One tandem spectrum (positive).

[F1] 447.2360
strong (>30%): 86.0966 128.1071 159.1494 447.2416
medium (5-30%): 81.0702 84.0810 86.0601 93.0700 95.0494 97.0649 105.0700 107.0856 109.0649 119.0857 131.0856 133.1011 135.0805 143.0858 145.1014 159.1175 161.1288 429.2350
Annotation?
By mass alone: 161.1288 C7H17N2O2+, 159.1494 C8H19N2O+, 143.0858 C11H11+, 135.0805 C9H11O+, 131.0856 C10H11+, 128.1071 C7H14NO+, 119.0857 C9H11+, 109.0649 C7H9O+, 107.0856 C8H11+, 105.0700 C8H9+, 97.0649 C6H9O+, 95.0494 C6H7O+, 93.0700 C7H9+, 86.0966 C5H12N+, 86.0601 C4H8NO+, 84.0810 C5H10N+, 81.0702 C6H9+. Possible markers: 86.0966 (leucine or isoleucine immonium). Formula: undetermined. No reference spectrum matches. tR 433 s.

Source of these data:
Source given for the study: Ocean Environmental Samples
Mass spectrometer: Q Exactive
Study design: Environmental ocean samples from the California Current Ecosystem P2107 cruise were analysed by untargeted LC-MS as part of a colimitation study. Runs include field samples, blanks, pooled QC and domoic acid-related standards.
Method: Q Exactive
Title: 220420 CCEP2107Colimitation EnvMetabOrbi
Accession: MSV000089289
